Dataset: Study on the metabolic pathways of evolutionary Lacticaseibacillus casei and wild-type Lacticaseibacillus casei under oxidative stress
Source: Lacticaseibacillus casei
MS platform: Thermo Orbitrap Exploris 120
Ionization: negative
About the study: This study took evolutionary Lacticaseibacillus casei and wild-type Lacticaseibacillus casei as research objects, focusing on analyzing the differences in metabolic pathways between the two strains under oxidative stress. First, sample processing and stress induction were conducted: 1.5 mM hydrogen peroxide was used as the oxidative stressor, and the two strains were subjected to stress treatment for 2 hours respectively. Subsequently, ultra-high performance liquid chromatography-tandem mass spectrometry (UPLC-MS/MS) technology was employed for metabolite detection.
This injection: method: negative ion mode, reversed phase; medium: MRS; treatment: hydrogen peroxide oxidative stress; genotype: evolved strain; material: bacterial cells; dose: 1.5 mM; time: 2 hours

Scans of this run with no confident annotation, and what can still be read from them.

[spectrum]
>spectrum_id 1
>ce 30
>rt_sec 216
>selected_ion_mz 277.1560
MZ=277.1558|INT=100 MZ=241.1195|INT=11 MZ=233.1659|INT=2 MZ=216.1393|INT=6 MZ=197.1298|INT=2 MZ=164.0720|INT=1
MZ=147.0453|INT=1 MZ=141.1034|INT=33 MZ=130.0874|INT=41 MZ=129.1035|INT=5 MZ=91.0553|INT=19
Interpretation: [M-H]- of C15H22N2O3; a weak lead is H-Phe-Leu-OH, CC(C)CC(NC(=O)C(N)Cc1ccccc1)C(=O)O or something close to it. Likely class: Carboxylic acids and derivatives. Estimated probability 0.67.
Peak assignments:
  91.0553 C7H7-
  129.1035 C6H13N2O-
  130.0874 C6H12NO2-
  141.1034 C7H13N2O-
  197.1298 C10H17N2O2-
  216.1393 C14H18NO-
  233.1659 C14H21N2O-
  277.1558 precursor
Possible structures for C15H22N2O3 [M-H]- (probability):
  0.18 H-Phe-Leu-OH, CC(C)CC(NC(=O)C(N)Cc1ccccc1)C(=O)O
  0.12 Phenylalanylisoleucine, CCC(C)C(NC(=O)C(N)Cc1ccccc1)C(=O)O
  0.70 something else

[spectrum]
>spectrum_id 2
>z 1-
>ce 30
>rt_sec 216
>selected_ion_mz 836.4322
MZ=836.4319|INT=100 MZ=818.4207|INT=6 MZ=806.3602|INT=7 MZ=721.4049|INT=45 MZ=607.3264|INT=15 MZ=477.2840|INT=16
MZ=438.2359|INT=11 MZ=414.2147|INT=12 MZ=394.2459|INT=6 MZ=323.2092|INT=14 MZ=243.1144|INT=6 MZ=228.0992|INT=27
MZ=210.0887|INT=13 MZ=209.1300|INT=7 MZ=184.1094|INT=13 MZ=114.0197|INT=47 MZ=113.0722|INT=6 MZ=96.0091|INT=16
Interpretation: [M-H]- of C41H59N9O10; a weak lead is CCC(C)C(NC(=O)C1CCCN1C(=O)CNC(=O)C1CCCN1C(=O)C(Cc1ccccc1)NC(=O)C1CCCN1)C(=O)N1CCCC1C(=O)NC(CC(N)=O)C(=O)O or something close to it. Estimated probability 0.51.
Peak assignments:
  96.0091 C4H2NO2-
  113.0722 C5H9N2O-
  114.0197 C4H4NO3-
  184.1094 C8H14N3O2-
  209.1300 C11H17N2O2-
  210.0887 C9H12N3O3-
  228.0992 C9H14N3O4-
  243.1144 C14H15N2O2-
  323.2092 C16H27N4O3-
  477.2840 C23H37N6O5-
  721.4049 C37H53N8O7-
  818.4207 C41H56N9O9-
  836.4319 precursor
Possible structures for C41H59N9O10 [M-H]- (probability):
  0.27 CCC(C)C(NC(=O)C1CCCN1C(=O)CNC(=O)C1CCCN1C(=O)C(Cc1ccccc1)NC(=O)C1CCCN1)C(=O)N1CCCC1C(=O)NC(CC(N)=O)C(=O)O
  0.05 CC(C)CC(NC(=O)C1CCCN1C(=O)CNC(=O)C1CCCN1C(=O)C(Cc1ccccc1)NC(=O)C1CCCN1)C(=O)N1CCCC1C(=O)NC(CC(N)=O)C(=O)O (in silico)
  0.68 something else

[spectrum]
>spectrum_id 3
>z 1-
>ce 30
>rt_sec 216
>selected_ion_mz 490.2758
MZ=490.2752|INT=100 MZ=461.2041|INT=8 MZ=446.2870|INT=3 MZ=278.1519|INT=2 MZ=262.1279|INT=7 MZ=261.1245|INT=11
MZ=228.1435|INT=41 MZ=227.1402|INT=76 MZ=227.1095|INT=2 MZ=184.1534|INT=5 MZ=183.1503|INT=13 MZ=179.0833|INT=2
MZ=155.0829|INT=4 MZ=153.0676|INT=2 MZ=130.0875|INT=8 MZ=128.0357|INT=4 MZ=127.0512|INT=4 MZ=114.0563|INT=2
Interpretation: C25H37N4O6-; most likely C25H38N4O6 as [M-H]-. No structure assigned. The selected precursor is its M+1 isotope peak. Estimated probability 0.92.

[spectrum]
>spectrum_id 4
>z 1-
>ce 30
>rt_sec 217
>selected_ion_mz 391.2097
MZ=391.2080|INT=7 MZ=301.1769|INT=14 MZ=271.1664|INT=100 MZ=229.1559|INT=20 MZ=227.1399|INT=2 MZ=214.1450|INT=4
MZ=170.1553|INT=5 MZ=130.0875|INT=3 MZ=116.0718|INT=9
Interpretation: Tentative formulas, best first: C17H31N2O8- (87% of fragment height). Losses from the precursor: C6H10O5 to 229.1559. Fragments with one fitting formula: 170.1553 C10H20NO-, 116.0718 C5H10NO2-.

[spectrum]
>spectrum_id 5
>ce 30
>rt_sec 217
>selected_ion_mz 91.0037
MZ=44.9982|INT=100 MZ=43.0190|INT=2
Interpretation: Composition C2H3O4-; not identified further. This scan alone may not settle the call. Estimated probability 0.96.
Peak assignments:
  44.9982 CHO2-

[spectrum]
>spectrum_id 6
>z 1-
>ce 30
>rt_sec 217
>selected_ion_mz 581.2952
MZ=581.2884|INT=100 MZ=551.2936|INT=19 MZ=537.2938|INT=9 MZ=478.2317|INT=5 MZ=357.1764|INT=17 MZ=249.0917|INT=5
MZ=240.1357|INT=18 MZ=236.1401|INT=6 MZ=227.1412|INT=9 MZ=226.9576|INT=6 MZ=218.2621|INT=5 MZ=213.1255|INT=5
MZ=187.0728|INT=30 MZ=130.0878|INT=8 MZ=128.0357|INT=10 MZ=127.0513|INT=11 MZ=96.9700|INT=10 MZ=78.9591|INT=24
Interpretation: Fragments with one fitting formula: 130.0878 C6H12NO2-, 128.0357 C5H6NO3-, 127.0513 C5H7N2O2-.

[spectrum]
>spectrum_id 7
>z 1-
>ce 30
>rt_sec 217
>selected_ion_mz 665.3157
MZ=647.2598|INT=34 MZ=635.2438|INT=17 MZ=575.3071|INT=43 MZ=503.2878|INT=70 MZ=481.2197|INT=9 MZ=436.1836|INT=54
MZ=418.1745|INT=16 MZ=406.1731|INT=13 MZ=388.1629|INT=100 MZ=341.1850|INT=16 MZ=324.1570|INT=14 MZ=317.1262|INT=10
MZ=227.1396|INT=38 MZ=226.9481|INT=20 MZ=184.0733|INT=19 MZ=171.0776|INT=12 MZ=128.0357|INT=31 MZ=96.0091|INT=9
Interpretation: Best ion formula, uncertain: C28H44F3N6O9-. Another ion of the same compound would help confirm this. Estimated probability 0.63.
Peak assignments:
  96.0091 C4H2NO2-
  171.0776 C7H11N2O3-
  227.1396 C11H19N2O3-
  388.1629 C15H23FN5O6-
  406.1731 C18H24N5O6-
  436.1836 C19H26N5O7-
  575.3071 C27H42F3N4O6-

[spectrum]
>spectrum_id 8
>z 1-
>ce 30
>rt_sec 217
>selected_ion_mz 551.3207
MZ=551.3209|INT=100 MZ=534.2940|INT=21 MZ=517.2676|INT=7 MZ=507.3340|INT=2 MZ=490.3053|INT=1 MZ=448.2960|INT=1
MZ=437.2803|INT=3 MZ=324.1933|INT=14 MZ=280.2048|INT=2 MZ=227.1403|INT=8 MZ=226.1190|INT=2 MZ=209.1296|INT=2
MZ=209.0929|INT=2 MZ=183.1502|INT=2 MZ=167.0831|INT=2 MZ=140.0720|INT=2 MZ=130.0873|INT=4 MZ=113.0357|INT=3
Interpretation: [M-H]- of C26H44N6O7; a weak lead is CCC(C)C(NC(=O)C(N)CC(N)=O)C(=O)N1CCCC1C(=O)N1CCCC1C(=O)NC(CC(C)C)C(=O)O or something close to it. Likely class: Polypeptides. Estimated probability 0.51.
Peak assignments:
  113.0357 C4H5N2O2-
  130.0873 C6H12NO2-
  140.0720 C7H10NO2-
  167.0831 C8H11N2O2-
  183.1502 C10H19N2O-
  209.0929 C10H13N2O3-
  209.1296 C11H17N2O2-
  226.1190 C10H16N3O3-
  227.1403 C11H19N2O3-
  280.2048 C17H28O3-•
  324.1933 C16H26N3O4-
  437.2803 C25H35N5O2-•
  490.3053 C25H40N5O5-
  534.2940 C26H40N5O7-
  551.3209 precursor
Possible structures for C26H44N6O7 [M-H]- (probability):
  0.10 CCC(C)C(NC(=O)C(N)CC(N)=O)C(=O)N1CCCC1C(=O)N1CCCC1C(=O)NC(CC(C)C)C(=O)O
  0.90 something else

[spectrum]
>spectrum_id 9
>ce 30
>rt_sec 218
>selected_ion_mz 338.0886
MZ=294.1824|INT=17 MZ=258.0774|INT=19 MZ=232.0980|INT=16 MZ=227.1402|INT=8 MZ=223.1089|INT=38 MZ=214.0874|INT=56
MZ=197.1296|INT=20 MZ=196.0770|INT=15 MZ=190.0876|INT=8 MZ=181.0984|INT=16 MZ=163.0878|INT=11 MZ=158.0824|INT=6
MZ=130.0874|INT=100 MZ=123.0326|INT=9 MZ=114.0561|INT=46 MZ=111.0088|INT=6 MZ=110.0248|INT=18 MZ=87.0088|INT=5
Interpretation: Composition C15H16NO8-; not identified further. The spectrum may be mixed.

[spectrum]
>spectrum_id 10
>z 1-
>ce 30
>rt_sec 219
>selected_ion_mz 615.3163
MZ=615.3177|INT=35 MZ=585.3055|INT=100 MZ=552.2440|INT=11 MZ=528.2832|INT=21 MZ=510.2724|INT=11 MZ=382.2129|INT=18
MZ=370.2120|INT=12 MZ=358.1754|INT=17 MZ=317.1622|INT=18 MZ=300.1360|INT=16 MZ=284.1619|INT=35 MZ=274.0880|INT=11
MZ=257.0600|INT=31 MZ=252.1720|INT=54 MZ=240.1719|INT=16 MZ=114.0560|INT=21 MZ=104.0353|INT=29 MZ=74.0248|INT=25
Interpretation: Losses from the precursor: CH2O to 585.3055. Fragments with one fitting formula: 114.0560 C5H8NO2-, 104.0353 C3H6NO3-, 74.0248 C2H4NO2-. Often a marker: 74.0248 (glycinate); isomers are possible.

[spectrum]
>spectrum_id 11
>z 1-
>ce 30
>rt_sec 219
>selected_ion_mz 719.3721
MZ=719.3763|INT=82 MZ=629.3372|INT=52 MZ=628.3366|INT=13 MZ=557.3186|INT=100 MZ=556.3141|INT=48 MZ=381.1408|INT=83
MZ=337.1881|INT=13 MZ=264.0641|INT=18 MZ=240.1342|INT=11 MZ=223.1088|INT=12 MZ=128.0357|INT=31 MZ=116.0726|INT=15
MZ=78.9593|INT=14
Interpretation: Losses from the precursor: C6H10O5 to 557.3186. Fragments with one fitting formula: 128.0357 C5H6NO3-.

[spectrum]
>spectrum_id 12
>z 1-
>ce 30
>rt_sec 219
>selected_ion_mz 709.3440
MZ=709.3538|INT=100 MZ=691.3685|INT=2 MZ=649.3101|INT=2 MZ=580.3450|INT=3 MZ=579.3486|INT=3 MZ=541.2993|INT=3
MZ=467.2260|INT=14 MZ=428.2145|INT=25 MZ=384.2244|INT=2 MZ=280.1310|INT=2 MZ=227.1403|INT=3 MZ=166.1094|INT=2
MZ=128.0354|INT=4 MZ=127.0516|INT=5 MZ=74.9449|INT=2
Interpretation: Fragments with one fitting formula: 166.1094 C7H12N5-, 128.0354 C5H6NO3-, 127.0516 C5H7N2O2-.

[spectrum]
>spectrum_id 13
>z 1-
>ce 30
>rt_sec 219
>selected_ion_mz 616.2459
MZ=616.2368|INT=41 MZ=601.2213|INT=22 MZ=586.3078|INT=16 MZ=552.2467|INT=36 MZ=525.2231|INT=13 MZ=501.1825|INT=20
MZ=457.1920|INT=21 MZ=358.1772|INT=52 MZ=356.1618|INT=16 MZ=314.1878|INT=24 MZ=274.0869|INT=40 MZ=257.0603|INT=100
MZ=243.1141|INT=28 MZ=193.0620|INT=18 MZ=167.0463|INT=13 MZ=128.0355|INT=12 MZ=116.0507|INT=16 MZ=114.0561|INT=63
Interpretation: C29H38N5O8S-; most likely C29H39N5O8S as [M-H]-. No structure assigned. Estimated probability 0.79.
Peak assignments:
  114.0561 C5H8NO2-
  116.0507 C8H6N-
  128.0355 C5H6NO3-
  167.0463 C7H7N2O3-
  193.0620 C9H9N2O3-
  457.1920 C23H29N4O4S-
  501.1825 C24H29N4O6S-
  552.2467 C28H34N5O7-
  601.2213 C28H35N5O8S-•
Possible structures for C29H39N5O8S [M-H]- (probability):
  0.17 CS(=O)CCC(NC(=O)C1CCC(=O)N1)C(=O)N1CCCC1C(=O)NC(Cc1ccccc1)C(=O)N1CCCC1C(=O)O (in silico)
  0.83 something else

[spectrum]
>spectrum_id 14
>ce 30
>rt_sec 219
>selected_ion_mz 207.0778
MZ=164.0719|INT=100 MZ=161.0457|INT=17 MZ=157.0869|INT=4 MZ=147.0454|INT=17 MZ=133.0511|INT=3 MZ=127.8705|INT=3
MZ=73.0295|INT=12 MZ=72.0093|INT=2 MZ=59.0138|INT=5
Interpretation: Tentatively N-carbamoylphenylalanine, NC(=O)NC(Cc1ccccc1)C(=O)O (C10H12N2O3, [M-H]-). Estimated probability 0.68. The spectrum may be mixed.
Peak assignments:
  59.0138 C2H3O2-
  73.0295 C3H5O2-
  147.0454 C9H7O2-
  164.0719 C9H10NO2-
Possible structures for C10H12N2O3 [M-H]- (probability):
  0.68 N-carbamoylphenylalanine, NC(=O)NC(Cc1ccccc1)C(=O)O
  0.32 something else

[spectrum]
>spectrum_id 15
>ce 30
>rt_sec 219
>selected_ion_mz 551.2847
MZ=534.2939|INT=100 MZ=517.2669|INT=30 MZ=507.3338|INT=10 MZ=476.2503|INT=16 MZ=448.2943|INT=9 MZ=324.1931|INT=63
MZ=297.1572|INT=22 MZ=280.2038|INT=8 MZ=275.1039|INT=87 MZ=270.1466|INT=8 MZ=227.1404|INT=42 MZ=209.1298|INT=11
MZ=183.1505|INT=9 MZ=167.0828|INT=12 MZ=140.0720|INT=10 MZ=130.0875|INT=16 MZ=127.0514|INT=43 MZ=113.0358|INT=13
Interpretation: C25H39N6O8-; most likely C25H40N6O8 as [M-H]-. No structure assigned. This scan alone may not settle the call. Estimated probability 0.93. The spectrum may be mixed.
Peak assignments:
  113.0358 C4H5N2O2-
  127.0514 C5H7N2O2-
  130.0875 C6H12NO2-
  140.0720 C7H10NO2-
  167.0828 C8H11N2O2-
  183.1505 C10H19N2O-
  209.1298 C11H17N2O2-
  227.1404 C11H19N2O3-
  270.1466 C12H20N3O4-
  275.1039 C14H15N2O4-
  280.2038 C15H26N3O2-
  297.1572 C13H21N4O4-
  324.1931 C16H26N3O4-
  448.2943 C23H38N5O4-
  476.2503 C23H34N5O6-

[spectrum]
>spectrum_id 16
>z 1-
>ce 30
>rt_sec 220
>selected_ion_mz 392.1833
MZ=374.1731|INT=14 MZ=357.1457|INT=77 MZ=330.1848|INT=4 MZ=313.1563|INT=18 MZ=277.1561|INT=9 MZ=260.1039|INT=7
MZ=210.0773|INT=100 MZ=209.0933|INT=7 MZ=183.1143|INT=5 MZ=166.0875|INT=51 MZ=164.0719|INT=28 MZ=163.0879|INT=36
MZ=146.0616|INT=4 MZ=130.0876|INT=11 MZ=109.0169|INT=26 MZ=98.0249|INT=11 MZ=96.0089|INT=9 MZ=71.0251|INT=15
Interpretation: C19H26N3O6-; most likely C19H27N3O6 as [M-H]-. No structure assigned. Likely class: Polypeptides. Estimated probability 1.00.
Peak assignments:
  71.0251 C2H3N2O-
  96.0089 C4H2NO2-
  98.0249 C4H4NO2-
  109.0169 C5H3NO2-•
  130.0876 C6H12NO2-
  163.0879 C9H11N2O-
  164.0719 C9H10NO2-
  166.0875 C9H12NO2-
  183.1143 C9H15N2O2-
  209.0933 C10H13N2O3-
  210.0773 C10H12NO4-
  260.1039 C13H14N3O3-
  277.1561 C15H21N2O3-
  313.1563 C18H21N2O3-
  357.1457 C19H21N2O5-
  374.1731 C19H24N3O5-
Possible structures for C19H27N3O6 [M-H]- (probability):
  0.09 Phe-Asp-Ile, CCC(C)C(NC(=O)C(CC(=O)O)NC(=O)C(N)Cc1ccccc1)C(=O)O
  0.03 Phe-Asp-Leu, CC(C)CC(NC(=O)C(CC(=O)O)NC(=O)C(N)Cc1ccccc1)C(=O)O
  0.88 something else

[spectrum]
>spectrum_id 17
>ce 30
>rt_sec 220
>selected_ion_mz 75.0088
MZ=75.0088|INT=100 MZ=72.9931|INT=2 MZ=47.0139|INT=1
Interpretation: Composition C2H3O3-; not identified further. May be an in-source fragment.

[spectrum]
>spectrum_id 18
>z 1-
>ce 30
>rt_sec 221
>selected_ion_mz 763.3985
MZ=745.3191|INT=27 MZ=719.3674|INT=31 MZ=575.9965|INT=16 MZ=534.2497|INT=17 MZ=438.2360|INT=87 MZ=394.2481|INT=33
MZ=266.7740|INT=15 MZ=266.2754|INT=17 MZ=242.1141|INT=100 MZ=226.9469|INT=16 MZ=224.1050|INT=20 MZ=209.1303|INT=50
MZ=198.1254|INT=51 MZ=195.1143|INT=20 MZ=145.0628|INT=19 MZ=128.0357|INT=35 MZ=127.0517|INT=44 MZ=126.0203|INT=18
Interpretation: Best ion formula, uncertain: C35H55N8O11-. Estimated probability 0.69.
Peak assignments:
  126.0203 C5H4NO3-
  127.0517 C5H7N2O2-
  128.0357 C5H6NO3-
  145.0628 C5H9N2O3-
  195.1143 C10H15N2O2-
  198.1254 C9H16N3O2-
  209.1303 C11H17N2O2-
  224.1050 C10H14N3O3-
  242.1141 C10H16N3O4-

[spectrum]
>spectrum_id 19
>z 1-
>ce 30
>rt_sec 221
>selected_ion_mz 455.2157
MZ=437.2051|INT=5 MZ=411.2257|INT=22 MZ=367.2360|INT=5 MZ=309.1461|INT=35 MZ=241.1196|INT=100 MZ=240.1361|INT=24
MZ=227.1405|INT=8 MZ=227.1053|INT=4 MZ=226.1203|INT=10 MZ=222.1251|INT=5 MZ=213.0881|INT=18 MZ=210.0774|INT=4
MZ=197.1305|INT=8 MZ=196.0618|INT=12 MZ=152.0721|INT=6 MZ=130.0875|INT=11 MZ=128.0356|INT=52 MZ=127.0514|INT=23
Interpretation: Best ion formula, uncertain: C20H31N4O8-. Estimated probability 0.65.
Peak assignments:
  127.0514 C5H7N2O2-
  128.0356 C5H6NO3-
  130.0875 C6H12NO2-
  152.0721 C8H10NO2-
  196.0618 C9H10NO4-
  197.1305 C10H17N2O2-
  210.0774 C10H12NO4-
  213.0881 C9H13N2O4-
  222.1251 C11H16N3O2-
  226.1203 C10H16N3O3-
  227.1405 C11H19N2O3-
  240.1361 C11H18N3O3-
  241.1196 C11H17N2O4-
  309.1461 C15H21N2O5-
  367.2360 C18H31N4O4-
  411.2257 C19H31N4O6-
  437.2051 C20H29N4O7-

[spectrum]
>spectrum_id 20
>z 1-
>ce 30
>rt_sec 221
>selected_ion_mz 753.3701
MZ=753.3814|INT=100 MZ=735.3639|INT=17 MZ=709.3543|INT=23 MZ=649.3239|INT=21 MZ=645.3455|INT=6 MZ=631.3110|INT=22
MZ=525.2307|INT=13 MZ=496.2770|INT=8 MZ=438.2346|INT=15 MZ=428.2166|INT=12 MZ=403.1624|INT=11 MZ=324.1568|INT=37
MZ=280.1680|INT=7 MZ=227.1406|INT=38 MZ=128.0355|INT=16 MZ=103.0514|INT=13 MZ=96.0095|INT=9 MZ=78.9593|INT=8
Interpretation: Tentative formulas, best first: C32H58N4O14P- (91% of fragment height). Fragments with one fitting formula: 128.0355 C5H6NO3-, 103.0514 C3H7N2O2-, 96.0095 C4H2NO2-.

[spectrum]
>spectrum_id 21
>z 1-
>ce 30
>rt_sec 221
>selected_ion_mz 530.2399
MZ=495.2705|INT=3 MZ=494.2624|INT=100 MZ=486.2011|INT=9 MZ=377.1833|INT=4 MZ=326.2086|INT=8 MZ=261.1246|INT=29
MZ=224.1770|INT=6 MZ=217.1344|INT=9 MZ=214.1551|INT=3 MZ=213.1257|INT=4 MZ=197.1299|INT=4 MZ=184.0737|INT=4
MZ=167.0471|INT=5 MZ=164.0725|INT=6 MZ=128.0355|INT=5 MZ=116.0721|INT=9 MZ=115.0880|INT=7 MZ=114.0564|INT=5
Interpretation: C23H37ClN5O7-; most likely C23H37N5O7 as [M+Cl]-. No structure assigned. Estimated probability 0.74.
Peak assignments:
  114.0564 C5H8NO2-
  115.0880 C5H11N2O-
  116.0721 C5H10NO2-
  128.0355 C5H6NO3-
  164.0725 C9H10NO2-
  184.0737 C7H10N3O3-
  197.1299 C10H17N2O2-
  217.1344 C13H17N2O-
  224.1770 C12H22N3O-
  261.1246 C14H17N2O3-
  326.2086 C16H28N3O4-
  486.2011 C22H33ClN3O7-
  494.2624 C23H36N5O7-

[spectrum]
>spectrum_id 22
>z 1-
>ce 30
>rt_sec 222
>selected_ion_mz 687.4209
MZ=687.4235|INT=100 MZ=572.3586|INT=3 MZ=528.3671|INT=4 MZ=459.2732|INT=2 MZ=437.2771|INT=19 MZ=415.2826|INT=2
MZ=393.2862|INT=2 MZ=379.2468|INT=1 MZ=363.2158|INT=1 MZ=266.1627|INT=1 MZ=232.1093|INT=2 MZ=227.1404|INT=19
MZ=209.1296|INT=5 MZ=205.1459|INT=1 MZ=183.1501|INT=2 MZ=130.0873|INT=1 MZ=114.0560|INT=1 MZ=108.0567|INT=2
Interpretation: [M-H]- of C34H56N8O7; a weak lead is CC(C)CC(NC(=O)C1CCCN1C(=O)C(CC(C)C)NC(=O)C1CCCN1C(=O)C(CC(C)C)NC(=O)C(N)Cc1cnc[nH]1)C(=O)O or something close to it. Estimated probability 0.52.
Peak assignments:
  108.0567 C5H6N3-
  114.0560 C5H8NO2-
  130.0873 C6H12NO2-
  183.1501 C10H19N2O-
  205.1459 C11H17N4-
  209.1296 C11H17N2O2-
  227.1404 C11H19N2O3-
  232.1093 C12H14N3O2-
  266.1627 C12H20N5O2-
  363.2158 C17H27N6O3-
  379.2468 C18H31N6O3-
  459.2732 C23H35N6O4-
  687.4235 precursor

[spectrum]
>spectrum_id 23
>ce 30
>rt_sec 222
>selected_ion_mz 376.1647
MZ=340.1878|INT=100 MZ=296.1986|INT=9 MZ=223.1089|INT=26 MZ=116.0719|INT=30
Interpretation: Best ion formula, uncertain: C16H27ClN3O5-. Estimated probability 0.67.
Peak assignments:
  116.0719 C5H10NO2-
  223.1089 C11H15N2O3-
  296.1986 C15H26N3O3-
  340.1878 C16H26N3O5-
Possible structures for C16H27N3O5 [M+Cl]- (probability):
  0.10 CCC(C)C(NC(=O)C1CCC(=O)N1)C(=O)NC(C(=O)O)C(C)C (in silico)
  0.03 CC(C)CC(NC(=O)C1CCC(=O)N1)C(=O)NC(C(=O)O)C(C)C (in silico)
  0.87 something else

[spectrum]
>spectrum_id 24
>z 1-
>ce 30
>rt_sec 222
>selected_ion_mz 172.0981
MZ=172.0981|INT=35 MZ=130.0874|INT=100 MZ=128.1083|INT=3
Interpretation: [M-H]- of C8H15NO3; a weak lead is N-acetyl-l-leucine, CC(=O)NC(CC(C)C)C(=O)O or something close to it. Estimated probability 0.52.
Peak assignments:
  130.0874 C6H12NO2-
  172.0981 precursor
Possible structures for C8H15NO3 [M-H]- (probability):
  0.52 N-acetyl-l-leucine, CC(=O)NC(CC(C)C)C(=O)O
  0.19 N-Acetyl-allo-isoleucine, CCC(C)C(NC(C)=O)C(=O)O
  0.29 something else

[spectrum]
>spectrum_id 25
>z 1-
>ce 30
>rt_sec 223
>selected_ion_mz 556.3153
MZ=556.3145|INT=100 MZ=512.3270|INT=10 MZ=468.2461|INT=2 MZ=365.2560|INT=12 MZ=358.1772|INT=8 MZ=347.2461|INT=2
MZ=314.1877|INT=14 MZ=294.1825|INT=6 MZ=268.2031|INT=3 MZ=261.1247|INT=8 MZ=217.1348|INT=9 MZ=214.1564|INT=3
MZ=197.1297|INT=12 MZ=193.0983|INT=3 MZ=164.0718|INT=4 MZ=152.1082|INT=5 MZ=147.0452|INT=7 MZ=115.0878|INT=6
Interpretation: [M-H]- of C29H43N5O6; probably CC(C)C(N)C(=O)NC(C(=O)N1CCCC1C(=O)N1CCCC1C(=O)NC(Cc1ccccc1)C(=O)O)C(C)C or a near isomer. Estimated probability 0.71.
Peak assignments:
  115.0878 C5H11N2O-
  147.0452 C9H7O2-
  152.1082 C9H14NO-
  164.0718 C9H10NO2-
  193.0983 C10H13N2O2-
  197.1297 C10H17N2O2-
  214.1564 C10H20N3O2-
  217.1348 C13H17N2O-
  261.1247 C14H17N2O3-
  268.2031 C14H26N3O2-
  294.1825 C15H24N3O3-
  314.1877 C18H24N3O2-
  347.2461 C19H31N4O2-
  358.1772 C19H24N3O4-
  365.2560 C19H33N4O3-
  556.3145 precursor
Possible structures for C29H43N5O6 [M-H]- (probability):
  0.71 CC(C)C(N)C(=O)NC(C(=O)N1CCCC1C(=O)N1CCCC1C(=O)NC(Cc1ccccc1)C(=O)O)C(C)C
  0.29 something else
